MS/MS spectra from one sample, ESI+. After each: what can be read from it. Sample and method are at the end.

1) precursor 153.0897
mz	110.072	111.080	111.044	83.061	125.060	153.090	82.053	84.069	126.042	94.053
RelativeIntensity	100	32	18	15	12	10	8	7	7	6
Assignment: C9H13O2+; most likely C9H12O2 as [M+H]+. No structure assigned. It comes off at 0.1 min.

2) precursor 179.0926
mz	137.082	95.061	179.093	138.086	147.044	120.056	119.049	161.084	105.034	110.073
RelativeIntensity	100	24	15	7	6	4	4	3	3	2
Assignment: Best ion formula, uncertain: C8H11N4O+. Estimated probability 0.80. It comes off at 0.1 min.
Fragment ions: 179.093 = C8H11N4O+ precursor; 137.082 = C6H9N4+ loss of C2H2O; 95.061 = C5H7N2+ loss of C3H4N2O

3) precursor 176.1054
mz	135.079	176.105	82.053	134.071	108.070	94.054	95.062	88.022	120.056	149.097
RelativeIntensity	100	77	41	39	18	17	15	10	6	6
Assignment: By mass alone: 149.097 C10H13O+, 134.071 C7H8N3+. It comes off at 0.1 min.

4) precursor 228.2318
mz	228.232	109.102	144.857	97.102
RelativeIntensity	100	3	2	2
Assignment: Ion formula C14H30NO+; adduct and structure open. A better scan would help confirm this. Estimated probability 0.92. It comes off at 0.2 min.
Fragment ions: 228.232 = C14H30NO+ precursor; 109.102 = C8H13+; 97.102 = C7H13+

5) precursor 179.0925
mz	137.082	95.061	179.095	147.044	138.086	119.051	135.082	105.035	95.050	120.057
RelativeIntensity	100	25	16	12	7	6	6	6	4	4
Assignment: Best ion formula, uncertain: C8H11N4O+. A better scan would help confirm this. Estimated probability 0.78. It comes off at 0.2 min.
Fragment ions: 179.095 = C8H11N4O+ precursor; 147.044 = C7H5N3O+•; 137.082 = C6H9N4+ loss of C2H2O; 95.061 = C5H7N2+ loss of C3H4N2O

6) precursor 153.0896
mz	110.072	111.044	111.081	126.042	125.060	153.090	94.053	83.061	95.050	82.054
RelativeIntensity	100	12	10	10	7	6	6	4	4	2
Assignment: C9H13O2+; most likely C9H12O2 as [M+H]+. No structure assigned. It comes off at 0.3 min.

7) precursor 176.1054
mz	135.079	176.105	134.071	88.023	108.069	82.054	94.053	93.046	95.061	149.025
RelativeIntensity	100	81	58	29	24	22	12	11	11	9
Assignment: By mass alone: 134.071 C7H8N3+. It comes off at 0.3 min.

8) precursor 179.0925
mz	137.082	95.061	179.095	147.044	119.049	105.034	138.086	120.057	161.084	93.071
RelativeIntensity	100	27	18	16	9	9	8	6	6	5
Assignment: Best ion formula, uncertain: C8H11N4O+. A better scan would help confirm this. Estimated probability 0.78. It comes off at 0.3 min.
Fragment ions: 179.095 = C8H11N4O+ precursor; 137.082 = C6H9N4+ loss of C2H2O; 95.061 = C5H7N2+ loss of C3H4N2O

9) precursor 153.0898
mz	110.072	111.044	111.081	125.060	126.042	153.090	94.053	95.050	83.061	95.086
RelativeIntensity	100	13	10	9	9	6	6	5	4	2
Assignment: C9H13O2+; most likely C9H12O2 as [M+H]+. No structure assigned. It comes off at 0.3 min.

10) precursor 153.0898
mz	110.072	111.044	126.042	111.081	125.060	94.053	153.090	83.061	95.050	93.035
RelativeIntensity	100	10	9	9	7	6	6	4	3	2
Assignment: C9H13O2+; most likely C9H12O2 as [M+H]+. No structure assigned. It comes off at 0.4 min.

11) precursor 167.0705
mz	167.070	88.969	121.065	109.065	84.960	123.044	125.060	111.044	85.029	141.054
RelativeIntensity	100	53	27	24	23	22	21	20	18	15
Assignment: Ion formula C9H11O3+; adduct and structure open. Estimated probability 0.95. It comes off at 0.5 min.
Fragment ions: 167.070 = C9H11O3+ precursor; 141.054 = C7H9O3+ loss of C2H2; 125.060 = C7H9O2+ loss of C2H2O; 123.044 = C7H7O2+ loss of C2H4O; 121.065 = C8H9O+ loss of CH2O2; 111.044 = C6H7O2+ loss of C3H4O; 109.065 = C7H9O+ loss of C2H2O2; 85.029 = C4H5O2+ loss of C5H6O

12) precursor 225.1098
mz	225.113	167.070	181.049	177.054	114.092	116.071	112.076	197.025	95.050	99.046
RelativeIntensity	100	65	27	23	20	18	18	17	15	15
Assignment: By mass alone: 116.071 C5H10NO2+, 114.092 C6H12NO+. It comes off at 0.6 min.

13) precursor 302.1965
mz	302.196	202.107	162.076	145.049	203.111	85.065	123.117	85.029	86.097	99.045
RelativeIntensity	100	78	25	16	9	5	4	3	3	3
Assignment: [M+H]+ of C15H27NO5, probably CC1(C)CC(O)CC(C)(C)N1CCOC(=O)CCC(=O)O. Estimated probability 0.72. It comes off at 0.6 min.
Fragment ions: 302.196 = C15H28NO5+ precursor; 202.107 = C9H16NO4+; 162.076 = C6H12NO4+; 145.049 = C6H9O4+ from *CCOC(=O)CCC(=O)O; 123.117 = C9H15+; 85.065 = C5H9O+; 85.029 = C4H5O2+
Ranked candidates for C15H27NO5 [M+H]+: CC1(C)CC(O)CC(C)(C)N1CCOC(=O)CCC(=O)O (72%); something else (28%)

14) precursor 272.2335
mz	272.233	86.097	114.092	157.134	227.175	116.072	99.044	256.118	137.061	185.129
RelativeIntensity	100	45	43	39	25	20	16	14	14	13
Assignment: Neutral losses: C2H7N to 227.175. By mass alone: 157.134 C8H17N2O+, 114.092 C6H12NO+, 99.044 C5H7O2+, 86.097 C5H12N+. It comes off at 0.6 min.

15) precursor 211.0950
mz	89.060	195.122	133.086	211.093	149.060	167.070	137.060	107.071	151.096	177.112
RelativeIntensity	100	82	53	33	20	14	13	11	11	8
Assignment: By mass alone: 133.086 C6H13O3+, 107.071 C4H11O3+, 89.060 C4H9O2+. It comes off at 0.6 min.

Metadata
Source given for the study: Bike
Acquired on: Q Exactive
Preparation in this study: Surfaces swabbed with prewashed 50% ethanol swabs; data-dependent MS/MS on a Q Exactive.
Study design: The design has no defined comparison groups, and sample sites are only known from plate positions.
Setting: bike and helmet surfaces
Extract: 50% ethanol swab
Material: swab of bike, helmet or lock surface
Title: Wide MS Course Human Habitat Group 1
MassIVE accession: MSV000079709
